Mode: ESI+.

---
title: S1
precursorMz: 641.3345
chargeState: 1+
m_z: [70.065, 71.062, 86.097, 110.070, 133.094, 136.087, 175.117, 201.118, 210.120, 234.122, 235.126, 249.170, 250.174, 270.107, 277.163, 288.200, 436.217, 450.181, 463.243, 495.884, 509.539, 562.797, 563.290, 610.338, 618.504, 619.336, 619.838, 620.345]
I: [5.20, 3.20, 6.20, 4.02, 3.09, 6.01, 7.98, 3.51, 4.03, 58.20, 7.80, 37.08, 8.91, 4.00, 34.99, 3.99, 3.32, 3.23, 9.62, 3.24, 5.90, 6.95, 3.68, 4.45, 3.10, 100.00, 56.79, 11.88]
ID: Low-mass fragments fit 86.097 C5H12N+, 70.065 C4H8N+.

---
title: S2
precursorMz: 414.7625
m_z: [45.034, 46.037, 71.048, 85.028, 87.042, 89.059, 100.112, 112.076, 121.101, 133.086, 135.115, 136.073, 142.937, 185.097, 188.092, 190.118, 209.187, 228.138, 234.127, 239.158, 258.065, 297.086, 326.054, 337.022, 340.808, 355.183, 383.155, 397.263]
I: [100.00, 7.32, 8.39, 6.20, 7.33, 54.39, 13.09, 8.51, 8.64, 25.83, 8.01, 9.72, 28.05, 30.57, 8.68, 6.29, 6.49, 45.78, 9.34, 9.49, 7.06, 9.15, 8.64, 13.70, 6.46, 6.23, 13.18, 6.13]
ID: Low-mass fragments fit 121.101 C9H13+, 112.076 C6H10NO+, 100.112 C6H14N+, 89.059 C4H9O2+, 85.028 C4H5O2+, 45.034 C2H5O+. Often a marker: 89.059 (polyethylene glycol unit); isomers are possible.

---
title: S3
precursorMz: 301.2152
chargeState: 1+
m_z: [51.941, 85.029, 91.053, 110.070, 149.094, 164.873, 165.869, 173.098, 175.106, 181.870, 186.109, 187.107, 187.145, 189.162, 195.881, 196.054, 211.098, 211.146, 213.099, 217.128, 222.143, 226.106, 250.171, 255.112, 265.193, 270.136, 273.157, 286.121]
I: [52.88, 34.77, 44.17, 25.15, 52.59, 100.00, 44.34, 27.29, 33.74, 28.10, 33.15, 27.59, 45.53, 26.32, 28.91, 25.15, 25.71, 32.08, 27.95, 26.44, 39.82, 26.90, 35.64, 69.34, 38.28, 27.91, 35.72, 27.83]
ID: Precursor loses 2 H2O to 265.193. Low-mass fragments fit 85.029 C4H5O2+.

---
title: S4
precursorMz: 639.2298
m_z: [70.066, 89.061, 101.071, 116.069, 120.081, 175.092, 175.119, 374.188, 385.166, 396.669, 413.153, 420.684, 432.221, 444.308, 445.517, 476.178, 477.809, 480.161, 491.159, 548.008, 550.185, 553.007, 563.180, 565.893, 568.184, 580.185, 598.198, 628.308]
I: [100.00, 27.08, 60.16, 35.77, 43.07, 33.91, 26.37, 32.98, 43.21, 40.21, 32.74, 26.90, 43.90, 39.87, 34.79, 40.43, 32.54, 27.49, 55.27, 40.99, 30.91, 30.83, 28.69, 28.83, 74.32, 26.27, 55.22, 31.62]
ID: Low-mass fragments fit 120.081 C8H10N+, 116.069 C5H10NO2+, 101.071 C4H9N2O+, 70.066 C4H8N+. Often a marker: 120.081 (phenylalanine immonium), 70.066 (proline immonium); isomers are possible.

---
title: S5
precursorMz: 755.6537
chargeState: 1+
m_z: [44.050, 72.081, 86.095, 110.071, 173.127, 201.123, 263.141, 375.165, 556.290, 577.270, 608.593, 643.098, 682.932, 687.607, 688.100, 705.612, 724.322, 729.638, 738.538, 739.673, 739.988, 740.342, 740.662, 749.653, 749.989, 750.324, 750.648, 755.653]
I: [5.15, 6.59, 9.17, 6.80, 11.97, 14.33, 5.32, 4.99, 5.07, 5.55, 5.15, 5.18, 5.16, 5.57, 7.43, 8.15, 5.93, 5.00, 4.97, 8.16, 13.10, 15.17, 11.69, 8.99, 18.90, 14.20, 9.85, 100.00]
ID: Low-mass fragments fit 72.081 C4H10N+, 44.050 C2H6N+.

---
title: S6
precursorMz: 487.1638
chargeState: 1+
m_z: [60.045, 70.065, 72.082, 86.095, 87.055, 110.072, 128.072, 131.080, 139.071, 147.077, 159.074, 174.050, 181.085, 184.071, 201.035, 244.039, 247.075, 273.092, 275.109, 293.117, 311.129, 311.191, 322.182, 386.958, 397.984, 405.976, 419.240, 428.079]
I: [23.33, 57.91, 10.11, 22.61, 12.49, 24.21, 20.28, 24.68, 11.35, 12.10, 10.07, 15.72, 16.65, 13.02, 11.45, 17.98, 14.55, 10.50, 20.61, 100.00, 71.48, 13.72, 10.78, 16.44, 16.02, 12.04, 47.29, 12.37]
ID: Precursor loses C6H8O6 to 311.129. Low-mass fragments fit 87.055 C3H7N2O+, 72.082 C4H10N+, 70.065 C4H8N+, 60.045 C2H6NO+. Often a marker: 70.065 (proline immonium); isomers are possible.

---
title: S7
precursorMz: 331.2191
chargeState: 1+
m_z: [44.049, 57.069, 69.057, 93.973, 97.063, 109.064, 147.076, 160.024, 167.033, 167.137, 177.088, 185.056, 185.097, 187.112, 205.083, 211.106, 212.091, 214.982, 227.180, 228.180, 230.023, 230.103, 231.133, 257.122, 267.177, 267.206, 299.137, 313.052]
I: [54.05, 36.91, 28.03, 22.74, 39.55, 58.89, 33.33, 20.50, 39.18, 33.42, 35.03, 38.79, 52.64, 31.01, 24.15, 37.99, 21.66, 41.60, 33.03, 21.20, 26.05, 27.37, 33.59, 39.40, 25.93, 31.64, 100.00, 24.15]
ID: Low-mass fragments fit 57.069 C4H9+, 44.049 C2H6N+.

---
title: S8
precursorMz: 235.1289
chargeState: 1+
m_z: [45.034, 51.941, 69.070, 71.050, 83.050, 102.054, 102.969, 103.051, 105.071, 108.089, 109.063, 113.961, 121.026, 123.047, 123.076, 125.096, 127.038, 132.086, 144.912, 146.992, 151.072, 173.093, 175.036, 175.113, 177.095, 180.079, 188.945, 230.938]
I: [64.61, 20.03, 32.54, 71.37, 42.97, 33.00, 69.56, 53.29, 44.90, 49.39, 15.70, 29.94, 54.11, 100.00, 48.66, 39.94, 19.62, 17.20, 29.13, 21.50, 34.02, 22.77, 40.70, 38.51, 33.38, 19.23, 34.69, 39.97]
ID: Low-mass fragments fit 102.054 C4H8NO2+, 83.050 C5H7O+, 71.050 C4H7O+, 69.070 C5H9+, 45.034 C2H5O+.

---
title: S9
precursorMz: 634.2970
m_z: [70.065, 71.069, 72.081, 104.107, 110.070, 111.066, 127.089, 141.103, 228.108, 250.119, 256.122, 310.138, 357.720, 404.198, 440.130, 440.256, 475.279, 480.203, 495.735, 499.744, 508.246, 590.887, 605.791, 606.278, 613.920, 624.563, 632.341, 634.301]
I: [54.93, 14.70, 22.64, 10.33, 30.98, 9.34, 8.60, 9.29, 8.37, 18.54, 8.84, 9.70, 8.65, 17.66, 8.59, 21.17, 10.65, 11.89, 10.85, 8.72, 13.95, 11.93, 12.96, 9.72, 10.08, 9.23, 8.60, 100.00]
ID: Low-mass fragments fit 104.107 C5H14NO+, 72.081 C4H10N+, 70.065 C4H8N+. Often a marker: 104.107 (choline), 70.065 (proline immonium); isomers are possible.

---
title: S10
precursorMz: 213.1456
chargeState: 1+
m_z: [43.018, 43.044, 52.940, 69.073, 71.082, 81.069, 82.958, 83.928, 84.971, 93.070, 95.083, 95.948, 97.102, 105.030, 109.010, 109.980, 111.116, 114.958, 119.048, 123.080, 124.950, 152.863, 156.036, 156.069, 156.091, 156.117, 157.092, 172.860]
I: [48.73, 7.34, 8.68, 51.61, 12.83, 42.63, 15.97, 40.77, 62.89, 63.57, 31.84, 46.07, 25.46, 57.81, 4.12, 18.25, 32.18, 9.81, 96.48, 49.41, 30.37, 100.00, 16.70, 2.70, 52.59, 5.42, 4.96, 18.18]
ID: No annotation.

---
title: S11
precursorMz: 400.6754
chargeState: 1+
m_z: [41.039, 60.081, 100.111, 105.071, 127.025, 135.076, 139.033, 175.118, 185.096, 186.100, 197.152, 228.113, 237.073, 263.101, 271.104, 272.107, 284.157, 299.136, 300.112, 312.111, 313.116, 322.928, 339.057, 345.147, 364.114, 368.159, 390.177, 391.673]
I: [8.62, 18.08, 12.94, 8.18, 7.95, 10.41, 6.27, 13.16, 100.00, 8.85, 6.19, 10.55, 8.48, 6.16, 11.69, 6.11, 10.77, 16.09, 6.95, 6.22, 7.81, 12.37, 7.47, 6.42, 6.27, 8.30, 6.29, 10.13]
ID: Low-mass fragments fit 100.111 C6H14N+, 60.081 C3H10N+, 41.039 C3H5+.

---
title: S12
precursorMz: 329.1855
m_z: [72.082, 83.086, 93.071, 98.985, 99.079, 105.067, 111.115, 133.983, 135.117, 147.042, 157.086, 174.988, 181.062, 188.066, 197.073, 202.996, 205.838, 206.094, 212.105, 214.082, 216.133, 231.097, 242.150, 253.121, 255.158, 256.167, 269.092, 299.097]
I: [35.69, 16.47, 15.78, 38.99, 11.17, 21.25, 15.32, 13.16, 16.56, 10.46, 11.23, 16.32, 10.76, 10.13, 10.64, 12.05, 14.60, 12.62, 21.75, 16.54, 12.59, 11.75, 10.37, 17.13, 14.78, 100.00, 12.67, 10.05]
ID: Low-mass fragments fit 135.117 C10H15+, 93.071 C7H9+, 83.086 C6H11+, 72.082 C4H10N+.

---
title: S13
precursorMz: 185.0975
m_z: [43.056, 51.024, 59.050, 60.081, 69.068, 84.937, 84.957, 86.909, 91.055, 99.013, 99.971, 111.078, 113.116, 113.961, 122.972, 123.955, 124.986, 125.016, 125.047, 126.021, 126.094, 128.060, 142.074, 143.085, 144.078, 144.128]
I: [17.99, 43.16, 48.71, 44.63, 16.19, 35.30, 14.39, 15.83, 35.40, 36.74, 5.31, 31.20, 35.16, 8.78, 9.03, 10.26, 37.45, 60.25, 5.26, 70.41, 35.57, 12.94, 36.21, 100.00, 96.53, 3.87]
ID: Low-mass fragments fit 143.085 C11H11+, 91.055 C7H7+. Often a marker: 91.055 (benzyl or tropylium); isomers are possible.

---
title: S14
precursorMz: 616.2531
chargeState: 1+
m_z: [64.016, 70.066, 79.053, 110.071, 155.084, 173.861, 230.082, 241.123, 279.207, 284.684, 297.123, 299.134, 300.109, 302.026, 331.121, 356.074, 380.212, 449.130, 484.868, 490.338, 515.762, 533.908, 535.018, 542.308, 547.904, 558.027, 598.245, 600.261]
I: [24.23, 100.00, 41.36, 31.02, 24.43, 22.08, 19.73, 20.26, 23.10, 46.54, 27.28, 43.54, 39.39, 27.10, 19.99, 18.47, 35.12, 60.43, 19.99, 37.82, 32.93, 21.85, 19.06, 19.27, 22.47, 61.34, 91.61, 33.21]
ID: Precursor loses H2O to 598.245. Low-mass fragments fit 110.071 C5H8N3+, 70.066 C4H8N+. Often a marker: 110.071 (histidine immonium), 70.066 (proline immonium); isomers are possible.

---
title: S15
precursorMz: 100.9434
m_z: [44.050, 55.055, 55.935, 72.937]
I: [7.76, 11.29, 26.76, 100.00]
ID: Unassigned.

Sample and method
Organism: Homo sapiens
Instrument: 6545 Q-TOF LC/MS
Project: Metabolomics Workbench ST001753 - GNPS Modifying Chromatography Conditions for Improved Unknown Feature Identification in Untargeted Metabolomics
